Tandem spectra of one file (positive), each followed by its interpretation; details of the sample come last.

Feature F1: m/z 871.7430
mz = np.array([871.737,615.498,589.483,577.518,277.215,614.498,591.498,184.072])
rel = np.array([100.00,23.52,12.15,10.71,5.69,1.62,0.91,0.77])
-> Tentative composition C55H99O7+. Retention time: 9.5 min.
Peaks:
  277.215: C18H29O2+
  577.518: C37H69O4+
  589.483: C37H65O5+
  615.498: C39H67O5+
  871.737: precursor

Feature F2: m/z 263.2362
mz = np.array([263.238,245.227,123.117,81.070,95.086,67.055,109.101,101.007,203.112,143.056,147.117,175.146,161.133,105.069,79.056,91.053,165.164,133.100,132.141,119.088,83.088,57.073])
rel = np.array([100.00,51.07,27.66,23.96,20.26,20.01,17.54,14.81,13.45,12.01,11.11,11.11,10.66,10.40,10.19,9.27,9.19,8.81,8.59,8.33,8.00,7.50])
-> Likely formula C18H32O2 ([M+H-H2O]+, ion C18H31O+). Class: Fatty Acyls. (p = 0.75). Retention time: 9.9 min.
Peaks:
  81.070: C6H9+
  91.053: C7H7+
  95.086: C7H11+
  105.069: C8H9+
  109.101: C8H13+
  123.117: C9H15+
  133.100: C10H13+
  147.117: C11H15+
  161.133: C12H17+
  165.164: C12H21+ loss of C6H10O
  245.227: C18H29+ loss of H2O
  263.238: precursor

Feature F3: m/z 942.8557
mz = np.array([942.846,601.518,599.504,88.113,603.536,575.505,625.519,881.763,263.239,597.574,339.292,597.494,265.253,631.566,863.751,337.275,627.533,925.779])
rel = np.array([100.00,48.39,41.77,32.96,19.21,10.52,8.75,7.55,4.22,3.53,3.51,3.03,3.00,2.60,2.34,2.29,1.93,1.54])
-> Tentative composition C60H112NO6+. (p = 0.57). Retention time: 10.3 min.
Peaks:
  265.253: C18H33O+
  337.275: C21H37O3+
  575.505: C37H67O4+
  599.504: C39H67O4+
  601.518: C39H69O4+
  603.536: C39H71O4+
  631.566: C41H75O4+
  942.846: precursor

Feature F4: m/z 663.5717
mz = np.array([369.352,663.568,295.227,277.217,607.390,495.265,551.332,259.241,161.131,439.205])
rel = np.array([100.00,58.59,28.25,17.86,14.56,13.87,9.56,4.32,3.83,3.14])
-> Likely formula C45H74O3 ([M+H]+, ion C45H75O3+). Class: Steroids and steroid derivatives. (p = 0.97). Retention time: 9.5 min.
Candidates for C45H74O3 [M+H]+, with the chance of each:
  CCCCCc1oc(CCCCCCC(=O)OC2CCC3(C)C(=CCC4C3CCC3(C)C(C(C)CCCC(C)C)CCC43)C2)c(C)c1C (0.14)
  none of these (0.86)
Peaks:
  259.241: C19H31+
  277.217: C18H29O2+
  295.227: C18H31O3+
  369.352: C27H45+
  663.568: precursor

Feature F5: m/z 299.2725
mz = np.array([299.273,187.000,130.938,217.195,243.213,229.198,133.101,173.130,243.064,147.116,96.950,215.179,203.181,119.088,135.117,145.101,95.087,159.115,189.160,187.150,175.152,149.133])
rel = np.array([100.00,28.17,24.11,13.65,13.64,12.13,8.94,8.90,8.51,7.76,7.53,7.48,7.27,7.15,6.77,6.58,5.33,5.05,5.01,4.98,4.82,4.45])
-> Small ions: 149.133 C11H17+, 147.116 C11H15+, 145.101 C11H13+, 135.117 C10H15+, 133.101 C10H13+. Retention time: 10.7 min.

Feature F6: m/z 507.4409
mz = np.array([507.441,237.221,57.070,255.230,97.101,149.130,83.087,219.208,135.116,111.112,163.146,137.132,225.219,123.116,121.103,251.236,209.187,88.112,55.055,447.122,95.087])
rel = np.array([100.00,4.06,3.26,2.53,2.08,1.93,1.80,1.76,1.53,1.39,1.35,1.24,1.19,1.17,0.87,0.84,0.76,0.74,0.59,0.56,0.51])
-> Small ions: 137.132 C10H17+, 135.116 C10H15+, 123.116 C9H15+, 97.101 C7H13+, 88.112 C5H14N+, 57.070 C4H9+. Retention time: 9.7 min.

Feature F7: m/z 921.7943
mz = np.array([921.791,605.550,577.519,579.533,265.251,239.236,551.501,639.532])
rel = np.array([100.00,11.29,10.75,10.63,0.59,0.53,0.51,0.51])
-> Tentative composition C58H106NaO6+. Retention time: 10.8 min.
Peaks:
  239.236: C16H31O+
  921.791: precursor

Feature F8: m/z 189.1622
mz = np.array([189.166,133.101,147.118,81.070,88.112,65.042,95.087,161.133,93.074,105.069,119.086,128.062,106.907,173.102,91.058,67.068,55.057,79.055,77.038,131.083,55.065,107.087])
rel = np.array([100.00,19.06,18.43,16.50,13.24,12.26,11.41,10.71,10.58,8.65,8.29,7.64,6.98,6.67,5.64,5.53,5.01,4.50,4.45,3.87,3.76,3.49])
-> The ion at 95.087 would be the monomer if this is a proton-bound dimer. Small ions: 161.133 C12H17+, 133.101 C10H13+, 119.086 C9H11+, 81.070 C6H9+, 77.038 C6H5+. Retention time: 9.2 min.

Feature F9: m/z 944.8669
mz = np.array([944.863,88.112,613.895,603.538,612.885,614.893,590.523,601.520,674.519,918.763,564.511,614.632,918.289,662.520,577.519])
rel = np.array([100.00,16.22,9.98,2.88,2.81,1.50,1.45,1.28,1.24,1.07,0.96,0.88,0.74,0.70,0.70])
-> Tentative composition C60H114NO6+. This scan alone may not settle the call. (p = 0.71). Retention time: 10.5 min.
Peaks:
  577.519: C37H69O4+
  601.520: C39H69O4+
  944.863: precursor

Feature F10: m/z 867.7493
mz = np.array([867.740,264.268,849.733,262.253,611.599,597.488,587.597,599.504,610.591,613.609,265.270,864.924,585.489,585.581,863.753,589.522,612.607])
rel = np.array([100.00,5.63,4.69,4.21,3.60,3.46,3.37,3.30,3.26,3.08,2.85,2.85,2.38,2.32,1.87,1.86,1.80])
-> Tentative composition C56H99O6+. Another ion of the same compound would help confirm this. (p = 0.53). Retention time: 10.2 min.
Peaks:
  585.489: C38H65O4+
  585.581: C37H77O4+
  597.488: C39H65O4+
  599.504: C39H67O4+
  611.599: C39H79O4+
  613.609: C39H81O4+
  849.733: C56H97O5+ loss of H2O
  867.740: precursor

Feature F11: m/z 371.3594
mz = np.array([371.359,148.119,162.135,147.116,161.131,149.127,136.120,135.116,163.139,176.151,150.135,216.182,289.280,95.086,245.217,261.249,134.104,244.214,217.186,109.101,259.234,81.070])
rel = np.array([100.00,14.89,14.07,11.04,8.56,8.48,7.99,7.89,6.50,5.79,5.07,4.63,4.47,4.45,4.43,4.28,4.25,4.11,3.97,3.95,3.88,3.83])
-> Small ions: 147.116 C11H15+, 109.101 C8H13+, 95.086 C7H11+, 81.070 C6H9+. Retention time: 10.7 min.

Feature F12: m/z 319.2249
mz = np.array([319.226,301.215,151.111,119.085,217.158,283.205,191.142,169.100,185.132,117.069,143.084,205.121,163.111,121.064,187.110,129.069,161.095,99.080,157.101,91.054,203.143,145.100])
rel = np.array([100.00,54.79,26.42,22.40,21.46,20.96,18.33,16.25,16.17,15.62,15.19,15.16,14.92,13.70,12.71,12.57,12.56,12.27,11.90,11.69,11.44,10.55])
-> Small ions: 157.101 C12H13+, 129.069 C10H9+, 117.069 C9H9+, 91.054 C7H7+. Possible markers: 91.054 (benzyl or tropylium). Retention time: 9.4 min.

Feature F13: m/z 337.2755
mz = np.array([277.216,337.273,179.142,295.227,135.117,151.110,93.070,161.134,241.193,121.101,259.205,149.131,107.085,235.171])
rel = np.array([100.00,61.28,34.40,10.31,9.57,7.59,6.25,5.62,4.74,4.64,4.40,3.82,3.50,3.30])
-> Probably FA 21:3;O, C21H36O3, as [M+H]+. (p = 0.79). Retention time: 9.5 min.
Peaks:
  93.070: C7H9+
  121.101: C9H13+
  135.117: C10H15+
  151.110: C10H15O+
  179.142: C12H19O+
  241.193: C18H25+ loss of C3H12O3
  259.205: C18H27O+ loss of C3H10O2
  277.216: C18H29O2+ loss of C3H8O
  295.227: C18H31O3+ loss of C3H6
  337.273: precursor

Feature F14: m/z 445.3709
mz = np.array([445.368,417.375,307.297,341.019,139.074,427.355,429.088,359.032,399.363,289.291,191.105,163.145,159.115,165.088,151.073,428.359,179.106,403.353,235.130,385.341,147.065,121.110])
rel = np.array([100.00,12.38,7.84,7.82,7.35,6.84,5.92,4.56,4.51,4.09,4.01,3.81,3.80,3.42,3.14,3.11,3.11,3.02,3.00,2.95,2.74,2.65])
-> Likely siloxane background ion. This scan alone may not settle the call. (p = 0.89). Retention time: 9.9 min.

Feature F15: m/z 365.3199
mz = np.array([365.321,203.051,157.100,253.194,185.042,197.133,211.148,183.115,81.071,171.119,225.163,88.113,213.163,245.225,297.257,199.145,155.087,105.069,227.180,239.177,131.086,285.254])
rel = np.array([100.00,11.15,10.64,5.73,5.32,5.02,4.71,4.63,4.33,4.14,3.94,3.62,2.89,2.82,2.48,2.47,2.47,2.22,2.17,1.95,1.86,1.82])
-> Losses from the precursor: C5H8 to 297.257. Small ions: 131.086 C10H11+, 105.069 C8H9+, 81.071 C6H9+. Retention time: 9.6 min.

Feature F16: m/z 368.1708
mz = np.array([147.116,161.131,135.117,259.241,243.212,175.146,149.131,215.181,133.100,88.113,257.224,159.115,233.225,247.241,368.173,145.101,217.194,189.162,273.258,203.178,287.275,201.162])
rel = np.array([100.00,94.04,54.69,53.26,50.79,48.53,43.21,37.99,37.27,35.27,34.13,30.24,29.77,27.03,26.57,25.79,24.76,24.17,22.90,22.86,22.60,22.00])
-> Small ions: 145.101 C11H13+, 135.117 C10H15+, 88.113 C5H14N+. Retention time: 10.7 min.

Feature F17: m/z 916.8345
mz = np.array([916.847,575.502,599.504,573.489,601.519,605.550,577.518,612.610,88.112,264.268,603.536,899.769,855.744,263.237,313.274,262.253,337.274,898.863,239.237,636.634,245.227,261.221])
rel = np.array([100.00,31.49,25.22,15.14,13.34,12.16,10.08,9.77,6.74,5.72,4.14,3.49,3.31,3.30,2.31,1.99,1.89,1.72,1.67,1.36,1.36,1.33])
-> Tentative composition C58H110NO6+. (p = 0.34). Retention time: 10.2 min.
Peaks:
  239.237: C16H31O+
  245.227: C18H29+
  261.221: C18H29O+
  262.253: C18H32N+
  263.237: C18H31O+
  264.268: C18H34N+
  313.274: C19H37O3+
  337.274: C21H37O3+
  573.489: C37H65O4+
  575.502: C37H67O4+
  577.518: C37H69O4+
  601.519: C39H69O4+
  603.536: C39H71O4+
  605.550: C39H73O4+
  612.610: C42H78NO+

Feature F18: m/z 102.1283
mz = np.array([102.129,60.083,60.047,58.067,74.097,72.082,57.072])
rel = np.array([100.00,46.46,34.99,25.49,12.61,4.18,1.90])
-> Tentative composition C6H16N+. Retention time: 9.8 min.

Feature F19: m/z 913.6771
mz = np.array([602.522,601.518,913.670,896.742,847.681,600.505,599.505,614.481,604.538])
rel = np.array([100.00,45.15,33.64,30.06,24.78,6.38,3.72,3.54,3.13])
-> Tentative composition C57H94KO6+. Retention time: 9.7 min.
Peaks:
  601.518: C39H69O4+
  602.522: C39H70O4+•
  847.681: C55H91O6+ loss of C2H3K
  913.670: precursor

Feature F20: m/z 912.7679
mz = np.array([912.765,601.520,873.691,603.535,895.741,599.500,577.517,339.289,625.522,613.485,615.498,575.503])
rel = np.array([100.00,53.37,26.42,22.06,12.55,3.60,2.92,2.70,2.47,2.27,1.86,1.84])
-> Tentative composition C57H102NO7+. Retention time: 9.8 min.
Peaks:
  339.289: C21H39O3+
  577.517: C37H69O4+
  599.500: C39H67O4+
  601.520: C39H69O4+
  603.535: C39H71O4+
  613.485: C39H65O5+
  625.522: C41H69O4+
  895.741: C57H99O7+ loss of NH3
  912.765: precursor

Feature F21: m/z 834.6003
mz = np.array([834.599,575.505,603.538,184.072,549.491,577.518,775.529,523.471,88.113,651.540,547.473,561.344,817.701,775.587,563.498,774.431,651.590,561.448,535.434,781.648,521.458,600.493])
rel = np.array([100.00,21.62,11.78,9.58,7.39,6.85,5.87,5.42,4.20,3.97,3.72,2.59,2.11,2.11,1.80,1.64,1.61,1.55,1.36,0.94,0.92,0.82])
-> Tentative composition C48H85NO8P+. This scan alone may not settle the call. (p = 0.77). Retention time: 9.6 min.
Peaks:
  88.113: C5H14N+
  184.072: C5H15NO4P+
  523.471: C33H63O4+
  535.434: C33H59O5+
  549.491: C38H63NO+•
  561.448: C35H61O5+
  577.518: C37H69O4+
  651.590: C41H79O5+
  775.529: C45H76O8P+ loss of C3H9N
  834.599: precursor

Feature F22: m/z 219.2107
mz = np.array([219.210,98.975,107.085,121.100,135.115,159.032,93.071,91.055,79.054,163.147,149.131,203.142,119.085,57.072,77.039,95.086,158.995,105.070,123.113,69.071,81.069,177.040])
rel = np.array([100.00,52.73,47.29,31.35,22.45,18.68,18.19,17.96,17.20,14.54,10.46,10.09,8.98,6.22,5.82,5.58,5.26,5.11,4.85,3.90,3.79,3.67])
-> Tentative composition C16H27+. (p = 0.71). Retention time: 10.7 min.
Peaks:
  77.039: C6H5+
  79.054: C6H7+
  81.069: C6H9+
  91.055: C7H7+
  95.086: C7H11+
  105.070: C8H9+
  107.085: C8H11+
  119.085: C9H11+
  121.100: C9H13+ loss of C7H14
  135.115: C10H15+ loss of C6H12
  149.131: C11H17+ loss of C5H10
  163.147: C12H19+ loss of C4H8
  219.210: precursor

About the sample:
Run details: run type: pooled QC
Title: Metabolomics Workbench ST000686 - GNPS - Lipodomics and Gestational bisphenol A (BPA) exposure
